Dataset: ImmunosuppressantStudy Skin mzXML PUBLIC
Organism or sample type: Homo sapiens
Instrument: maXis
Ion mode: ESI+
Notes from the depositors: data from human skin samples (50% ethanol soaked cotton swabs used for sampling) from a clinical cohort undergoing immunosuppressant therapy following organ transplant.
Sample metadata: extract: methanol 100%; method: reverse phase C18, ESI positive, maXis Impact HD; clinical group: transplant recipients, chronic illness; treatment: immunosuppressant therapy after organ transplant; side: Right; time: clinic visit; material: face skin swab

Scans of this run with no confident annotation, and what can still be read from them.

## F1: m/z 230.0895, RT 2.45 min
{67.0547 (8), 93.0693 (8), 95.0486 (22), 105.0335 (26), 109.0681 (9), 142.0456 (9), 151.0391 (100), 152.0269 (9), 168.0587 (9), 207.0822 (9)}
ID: By mass alone: 93.0693 C7H9+, 67.0547 C5H7+. No formula scored well. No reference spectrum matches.

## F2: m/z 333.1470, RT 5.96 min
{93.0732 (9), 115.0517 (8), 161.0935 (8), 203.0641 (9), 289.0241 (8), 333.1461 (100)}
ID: Composition C20H22NaO3+; not identified further. Another ion of the same compound would help confirm this.

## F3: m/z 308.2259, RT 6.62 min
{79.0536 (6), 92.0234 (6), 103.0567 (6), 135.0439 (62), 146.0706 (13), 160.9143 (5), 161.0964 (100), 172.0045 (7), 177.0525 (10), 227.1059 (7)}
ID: By mass alone: 79.0536 C6H7+. No formula scored well. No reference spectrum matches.

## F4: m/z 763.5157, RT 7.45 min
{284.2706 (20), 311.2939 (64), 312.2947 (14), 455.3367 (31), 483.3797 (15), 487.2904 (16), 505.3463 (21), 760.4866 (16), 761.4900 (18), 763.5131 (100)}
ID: Best ion formula, uncertain: C38H76NaO13+. Another ion of the same compound would help confirm this.

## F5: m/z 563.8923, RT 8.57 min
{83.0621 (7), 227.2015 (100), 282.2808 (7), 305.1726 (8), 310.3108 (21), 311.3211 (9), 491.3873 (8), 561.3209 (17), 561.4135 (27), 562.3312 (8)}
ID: No formula scored well. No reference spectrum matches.

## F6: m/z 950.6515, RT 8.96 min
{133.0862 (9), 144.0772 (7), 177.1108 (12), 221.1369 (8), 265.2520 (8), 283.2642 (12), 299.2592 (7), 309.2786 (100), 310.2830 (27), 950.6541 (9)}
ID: By mass alone: 133.0862 C6H13O3+. No formula scored well. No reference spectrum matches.

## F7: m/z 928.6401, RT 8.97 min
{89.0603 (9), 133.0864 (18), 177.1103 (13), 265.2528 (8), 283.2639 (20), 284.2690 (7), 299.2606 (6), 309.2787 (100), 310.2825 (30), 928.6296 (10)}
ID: By mass alone: 133.0864 C6H13O3+, 89.0603 C4H9O2+. Commonly read as 133.0864 (polyethylene glycol unit), though other structures fit. No formula scored well. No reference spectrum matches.

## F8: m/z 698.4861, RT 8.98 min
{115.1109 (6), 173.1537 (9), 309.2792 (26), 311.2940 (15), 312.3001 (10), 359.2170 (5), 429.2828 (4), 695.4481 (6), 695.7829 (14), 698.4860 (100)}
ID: No formula scored well. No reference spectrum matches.

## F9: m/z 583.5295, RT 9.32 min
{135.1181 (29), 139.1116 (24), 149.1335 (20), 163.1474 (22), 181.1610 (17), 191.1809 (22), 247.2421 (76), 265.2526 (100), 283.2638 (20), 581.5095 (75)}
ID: Ion C36H71O5+, likely [M+H]+ of C36H70O5; structure open.
Peak formulas, by exact mass: 139.1116 = C9H15O+ | 149.1335 = C11H17+ | 163.1474 = C12H19+ | 247.2421 = C18H31+ | 265.2526 = C18H33O+ | 283.2638 = C18H35O2+
Ranked candidates for C36H70O5 [M+H]+: 0.15 12-(12-hydroxyoctadecanoyloxy)octadecanoic acid, CCCCCCC(O)CCCCCCCCCCC(=O)OC(CCCCCC)CCCCCCCCCCC(=O)O | 0.08 12-(7-hydroxyoctadecanoyloxy)octadecanoic acid, CCCCCCCCCCCC(O)CCCCCC(=O)OC(CCCCCC)CCCCCCCCCCC(=O)O | 0.05 8-hydroxyoctadecanoyl 8-hydroxyoctadecanoate, CCCCCCCCCCC(O)CCCCCCC(=O)OC(=O)CCCCCCC(O)CCCCCCCCCC | 0.72 none of these

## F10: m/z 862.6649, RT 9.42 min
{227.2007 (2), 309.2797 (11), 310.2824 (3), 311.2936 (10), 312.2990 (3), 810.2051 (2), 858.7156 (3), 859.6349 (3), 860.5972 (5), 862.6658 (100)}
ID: No formula scored well. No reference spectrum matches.
